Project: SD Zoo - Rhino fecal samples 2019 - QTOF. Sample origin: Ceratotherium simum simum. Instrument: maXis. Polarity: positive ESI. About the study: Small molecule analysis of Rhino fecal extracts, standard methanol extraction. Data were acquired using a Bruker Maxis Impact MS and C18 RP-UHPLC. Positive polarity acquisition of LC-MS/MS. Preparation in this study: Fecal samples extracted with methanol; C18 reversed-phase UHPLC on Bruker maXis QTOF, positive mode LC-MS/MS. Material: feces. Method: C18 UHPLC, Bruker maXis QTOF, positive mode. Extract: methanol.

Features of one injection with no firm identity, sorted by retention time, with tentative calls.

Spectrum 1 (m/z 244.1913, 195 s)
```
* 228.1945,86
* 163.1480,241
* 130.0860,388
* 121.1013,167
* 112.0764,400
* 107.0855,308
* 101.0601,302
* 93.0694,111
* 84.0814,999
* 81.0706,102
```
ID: Ion formula probably C13H26NO3+. Another ion of the same compound would help confirm this. Estimated probability 0.89.
Peaks: m/z 163.1480 C12H19+ loss of CH7NO3; m/z 121.1013 C9H13+ loss of C4H13NO3; m/z 107.0855 C8H11+ loss of C5H15NO3; m/z 101.0601 C5H9O2+ loss of C8H17NO; m/z 93.0694 C7H9+ loss of C6H17NO3; m/z 81.0706 C6H9+ loss of C7H17NO3

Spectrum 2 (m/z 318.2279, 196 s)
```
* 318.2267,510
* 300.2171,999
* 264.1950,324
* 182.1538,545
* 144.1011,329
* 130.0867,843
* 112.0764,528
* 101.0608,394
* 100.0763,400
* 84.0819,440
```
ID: Losses from the precursor: H2O to 300.2171. By mass alone: 130.0867 C6H12NO2+, 112.0764 C6H10NO+, 101.0608 C5H9O2+, 100.0763 C5H10NO+, 84.0819 C5H10N+. No confident formula. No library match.

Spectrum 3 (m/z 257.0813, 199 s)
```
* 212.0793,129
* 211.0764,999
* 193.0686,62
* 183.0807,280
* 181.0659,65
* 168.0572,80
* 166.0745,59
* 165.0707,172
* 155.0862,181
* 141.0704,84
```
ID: Ion C15H13O4+, likely [M+H]+ of C15H12O4; structure open. Estimated probability 0.83.
Chance of each structure for C15H12O4 [M+H]+: 0.17 2-pyrano[4,3-c]chromen-9-ylpropanoic acid, CC(C(=O)O)c1ccc2c(c1)C1=COC=CC1=CO2; 0.04 2-dibenzo-p-dioxin-2-ylpropanoic acid, CC(C(=O)O)c1ccc2c(c1)Oc1ccccc1O2; 0.79 none of these
Peaks: m/z 211.0764 C14H11O2+ loss of CH2O2; m/z 183.0807 C13H11O+ loss of C2H2O3; m/z 181.0659 C13H9O+ loss of C2H4O3; m/z 165.0707 C13H9+ loss of C2H4O4; m/z 155.0862 C12H11+ loss of C3H2O4; m/z 141.0704 C11H9+ loss of C4H4O4

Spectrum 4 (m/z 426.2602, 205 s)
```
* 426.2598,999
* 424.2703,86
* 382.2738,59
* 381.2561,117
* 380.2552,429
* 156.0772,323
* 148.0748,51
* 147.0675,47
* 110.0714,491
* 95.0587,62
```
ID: Losses from the precursor: CH2O2 to 380.2552. By mass alone: 156.0772 C6H10N3O2+, 110.0714 C5H8N3+. No confident formula. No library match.

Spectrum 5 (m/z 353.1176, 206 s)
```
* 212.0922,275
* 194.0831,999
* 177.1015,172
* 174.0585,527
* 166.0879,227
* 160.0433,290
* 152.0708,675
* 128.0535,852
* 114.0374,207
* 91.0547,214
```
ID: Ion formula probably C16H21N2O5S+. Estimated probability 0.58.
Chance of each structure for C16H20N2O5S [M+H]+: 0.38 Benzylpenicilloic acid, CC1(C)SC(C(NC(=O)Cc2ccccc2)C(=O)O)NC1C(=O)O; 0.03 CC1(C)SC(C(C=O)NC(=O)COc2ccccc2)NC1C(=O)O; 0.59 none of these
Peaks: m/z 212.0922 C10H14NO4+ loss of C6H7NOS; m/z 174.0585 C7H12NO2S+ loss of C9H9NO3; m/z 160.0433 C6H10NO2S+ loss of C10H11NO3; m/z 152.0708 C8H10NO2+; m/z 128.0535 C6H10NS+; m/z 114.0374 C5H8NS+; m/z 91.0547 C7H7+

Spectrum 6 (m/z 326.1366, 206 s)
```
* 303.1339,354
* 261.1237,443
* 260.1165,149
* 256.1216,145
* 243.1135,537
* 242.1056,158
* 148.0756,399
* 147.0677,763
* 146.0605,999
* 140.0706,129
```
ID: No confident formula. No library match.

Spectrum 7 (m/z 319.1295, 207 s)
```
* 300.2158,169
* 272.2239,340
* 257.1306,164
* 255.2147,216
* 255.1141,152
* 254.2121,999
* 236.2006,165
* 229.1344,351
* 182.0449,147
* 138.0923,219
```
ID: Losses from the precursor: CH2O2 + H2O to 255.1141. By mass alone: 138.0923 C8H12NO+. No confident formula. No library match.

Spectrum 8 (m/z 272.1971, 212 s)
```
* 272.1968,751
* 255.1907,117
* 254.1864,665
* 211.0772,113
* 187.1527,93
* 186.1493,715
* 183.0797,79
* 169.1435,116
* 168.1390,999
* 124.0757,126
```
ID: Losses from the precursor: H2O to 254.1864. Candidate ion formulas, none certain: C13H26N3O3+ (50% of fragment height). The first would be C13H25N3O3 as [M+H]+. If C13H26N3O3+: fragments: 254.1864 C13H24N3O2+, 186.1493 C10H20NO2+, 168.1390 C10H18NO+, 124.0757 C7H10NO+. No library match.

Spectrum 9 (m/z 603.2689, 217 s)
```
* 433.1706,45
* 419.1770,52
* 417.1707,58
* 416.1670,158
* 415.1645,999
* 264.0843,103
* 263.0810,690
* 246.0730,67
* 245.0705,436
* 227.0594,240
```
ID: Candidate ion formulas, none certain: C32H40N2NaO8+ (93% of fragment height). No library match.

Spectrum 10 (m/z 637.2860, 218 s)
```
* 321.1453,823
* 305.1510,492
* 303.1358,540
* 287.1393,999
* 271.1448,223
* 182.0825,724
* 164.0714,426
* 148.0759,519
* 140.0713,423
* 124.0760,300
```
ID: By mass alone: 140.0713 C7H10NO2+. No confident formula. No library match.

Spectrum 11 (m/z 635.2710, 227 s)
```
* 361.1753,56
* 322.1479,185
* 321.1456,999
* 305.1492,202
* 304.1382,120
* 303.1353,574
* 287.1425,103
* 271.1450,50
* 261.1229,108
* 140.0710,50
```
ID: Ion formula probably C33H39N4O9+. Estimated probability 0.70.
Peaks: m/z 321.1456 C16H21N2O5+; m/z 303.1353 C16H19N2O4+; m/z 287.1425 C19H17N3+•; m/z 271.1450 C16H19N2O2+; m/z 140.0710 C7H10NO2+

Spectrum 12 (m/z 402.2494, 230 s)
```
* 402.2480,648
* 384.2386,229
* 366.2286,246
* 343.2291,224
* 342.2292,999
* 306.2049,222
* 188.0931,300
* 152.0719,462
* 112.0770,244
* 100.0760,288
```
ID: Ion C20H36NO7+, likely [M+H]+ of C20H35NO7; structure open. Estimated probability 0.82.
Peaks: m/z 402.2480 C20H36NO7+ (precursor); m/z 384.2386 C20H34NO6+ loss of H2O; m/z 366.2286 C20H32NO5+ loss of 2 H2O; m/z 342.2292 C18H32NO5+ loss of C2H4O2; m/z 188.0931 C8H14NO4+; m/z 152.0719 C8H10NO2+; m/z 112.0770 C6H10NO+; m/z 100.0760 C5H10NO+

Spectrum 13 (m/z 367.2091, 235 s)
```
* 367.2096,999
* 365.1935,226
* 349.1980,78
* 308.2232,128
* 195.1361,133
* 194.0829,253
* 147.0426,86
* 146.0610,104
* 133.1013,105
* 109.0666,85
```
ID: Ion formula probably C18H32NaO6+. A better scan would help confirm this.

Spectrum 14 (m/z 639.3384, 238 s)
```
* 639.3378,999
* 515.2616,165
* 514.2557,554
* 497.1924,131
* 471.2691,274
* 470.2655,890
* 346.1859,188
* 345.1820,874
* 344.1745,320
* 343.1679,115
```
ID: Ion formula probably C34H47N4O8+. Estimated probability 0.66.
Peaks: m/z 639.3378 C34H47N4O8+ (precursor); m/z 514.2557 C27H36N3O7+ loss of C7H11NO; m/z 497.1924 C26H29N2O8+ loss of C8H18N2; m/z 470.2655 C26H36N3O5+ loss of C8H11NO3; m/z 345.1820 C19H25N2O4+; m/z 344.1745 C19H24N2O4+•; m/z 343.1679 C19H23N2O4+

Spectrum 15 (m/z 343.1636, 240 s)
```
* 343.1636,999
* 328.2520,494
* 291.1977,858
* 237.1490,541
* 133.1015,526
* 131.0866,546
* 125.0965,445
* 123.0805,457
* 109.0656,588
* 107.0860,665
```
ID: Ion C17H24N2NaO4+, likely [M+Na]+ of C17H24N2O4; structure open. Another ion of the same compound would help confirm this. Estimated probability 0.86.
Peaks: m/z 343.1636 C17H24N2NaO4+ (precursor); m/z 237.1490 C14H21O3+ loss of C3H3N2NaO; m/z 133.1015 C10H13+; m/z 131.0866 C10H11+; m/z 125.0965 C8H13O+; m/z 123.0805 C8H11O+; m/z 109.0656 C7H9O+; m/z 107.0860 C8H11+
